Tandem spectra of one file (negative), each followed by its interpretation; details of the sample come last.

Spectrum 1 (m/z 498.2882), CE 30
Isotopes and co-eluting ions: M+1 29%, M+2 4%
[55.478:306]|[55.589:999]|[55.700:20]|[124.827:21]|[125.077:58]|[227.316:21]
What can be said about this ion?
The ion is C26H44NO6S-. This scan alone may not settle the call. Some main peaks are unassigned, so the spectrum may be mixed. RT 247 s.

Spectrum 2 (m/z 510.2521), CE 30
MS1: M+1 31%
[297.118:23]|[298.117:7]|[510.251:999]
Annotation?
Tentative composition C26H40NO7S-. This ion alone may not settle the call. RT 249 s.

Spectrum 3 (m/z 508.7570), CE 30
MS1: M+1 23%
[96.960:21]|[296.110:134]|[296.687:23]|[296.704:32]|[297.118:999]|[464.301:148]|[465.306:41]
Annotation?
Reads as multiply charged ion. This ion alone may not settle the call. RT 249 s.

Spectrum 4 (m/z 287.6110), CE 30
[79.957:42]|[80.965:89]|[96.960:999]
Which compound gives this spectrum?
Reads as inorganic or metal-containing ion. RT 250 s.

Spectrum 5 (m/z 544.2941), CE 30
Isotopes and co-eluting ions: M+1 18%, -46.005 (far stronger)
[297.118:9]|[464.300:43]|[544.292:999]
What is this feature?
Tentative composition C27H46NO8S-. This ion alone may not settle the call. RT 251 s.
Peaks: 544.292 = C27H46NO8S- (precursor); 464.300 = C26H42NO6- (loss of CH4O2S); 297.118 = C18H19NOS-•

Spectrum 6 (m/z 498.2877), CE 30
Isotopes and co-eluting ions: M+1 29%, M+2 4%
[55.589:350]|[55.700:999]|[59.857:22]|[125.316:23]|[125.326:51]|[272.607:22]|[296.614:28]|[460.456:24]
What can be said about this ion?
Tentative composition C26H44NO6S-. This scan alone may not settle the call. Some main peaks are unassigned, so the spectrum may be mixed. RT 252 s.

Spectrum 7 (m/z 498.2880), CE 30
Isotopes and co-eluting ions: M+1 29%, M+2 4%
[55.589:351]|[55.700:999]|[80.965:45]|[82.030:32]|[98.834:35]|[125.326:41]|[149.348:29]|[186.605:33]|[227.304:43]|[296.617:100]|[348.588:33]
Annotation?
The ion is C26H44NO6S-. This scan alone may not settle the call. Some main peaks are unassigned, so the spectrum may be mixed. RT 253 s.

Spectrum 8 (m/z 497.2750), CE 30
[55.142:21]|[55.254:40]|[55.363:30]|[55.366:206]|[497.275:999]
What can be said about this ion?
The ion is C26H41O9-. This ion alone may not settle the call. RT 254 s.

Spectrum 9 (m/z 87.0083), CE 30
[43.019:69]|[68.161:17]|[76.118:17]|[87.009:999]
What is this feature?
The ion is C3H3O3-. This scan alone may not settle the call. RT 254 s.
Peaks: 87.009 = C3H3O3- (precursor); 43.019 = C2H3O- (loss of CO2)

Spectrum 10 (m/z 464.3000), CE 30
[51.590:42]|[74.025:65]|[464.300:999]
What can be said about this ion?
Likely formula C26H43NO6 ([M-H]-, ion C26H42NO6-). Class: Steroids and steroid derivatives. This scan alone may not settle the call. RT 257 s.
Structure candidates for C26H43NO6 [M-H]-, most likely first: CC(CCC(=O)NCC(=O)O)C1CCC2C3CC(O)C4CC(O)CCC4(C)C3CC(O)C12C (0.21); CC(CCC(=O)NCC(=O)O)C1CCC2C3CC(O)C4C(O)CCCC4(C)C3CC(O)C12C (0.07); CC(CCC(=O)NCC(=O)O)C1CCC2C3C(O)CC4CC(O)CCC4(C)C3CC(C)C12O (0.06); glycohyocholic acid, CC(CCC(=O)NCC(=O)O)C1CCC2C3C(O)C(O)C4CC(O)CCC4(C)C3CCC12C (0.05); CC(CCC(=O)NCC(=O)O)C1CCC2C3(O)CCC4CC(O)CCC4(C)C3CC(O)C12C (0.03); other (0.58)
Peaks: 464.300 = C26H42NO6- (precursor); 74.025 = C2H4NO2-

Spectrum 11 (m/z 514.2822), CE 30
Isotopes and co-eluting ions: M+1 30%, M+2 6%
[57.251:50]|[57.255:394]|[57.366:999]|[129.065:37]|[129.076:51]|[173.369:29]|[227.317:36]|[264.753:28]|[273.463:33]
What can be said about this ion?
Tentative composition C26H44NO7S-. This scan alone may not settle the call. Some main peaks are unassigned, so the spectrum may be mixed. RT 258 s.

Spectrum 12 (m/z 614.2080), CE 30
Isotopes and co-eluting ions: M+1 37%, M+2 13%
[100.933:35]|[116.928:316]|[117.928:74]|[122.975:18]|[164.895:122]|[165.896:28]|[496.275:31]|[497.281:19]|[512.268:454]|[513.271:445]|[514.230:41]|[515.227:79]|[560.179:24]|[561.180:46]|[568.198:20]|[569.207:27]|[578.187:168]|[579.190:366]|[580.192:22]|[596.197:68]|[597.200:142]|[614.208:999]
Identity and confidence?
Losses from the precursor: H2O to 596.197, 2 H2O to 578.187. RT 260 s.

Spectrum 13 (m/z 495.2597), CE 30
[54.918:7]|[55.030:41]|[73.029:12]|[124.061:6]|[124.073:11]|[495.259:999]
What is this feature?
Tentative composition C26H39O9-. This ion alone may not settle the call. RT 262 s.

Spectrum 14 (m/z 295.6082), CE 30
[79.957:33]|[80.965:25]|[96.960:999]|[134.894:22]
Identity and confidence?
Reads as inorganic or metal-containing ion. RT 263 s.

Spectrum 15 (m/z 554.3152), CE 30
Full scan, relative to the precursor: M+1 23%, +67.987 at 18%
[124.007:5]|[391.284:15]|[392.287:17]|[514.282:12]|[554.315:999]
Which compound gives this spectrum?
Tentative composition C29H48NO7S-. This scan alone may not settle the call. RT 263 s.

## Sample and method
Sample origin: Mus musculus
Instrument: Thermo Orbitrap Exploris 120
Study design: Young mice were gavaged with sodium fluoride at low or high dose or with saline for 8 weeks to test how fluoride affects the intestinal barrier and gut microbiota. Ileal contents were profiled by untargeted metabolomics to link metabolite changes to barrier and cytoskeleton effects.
Sample: material: ileal contents; extract: 80% methanol-water; time: 8 weeks; dose: 24 mg/kg; treatment: sodium fluoride (gavage); strain: C57BL/6J
Title: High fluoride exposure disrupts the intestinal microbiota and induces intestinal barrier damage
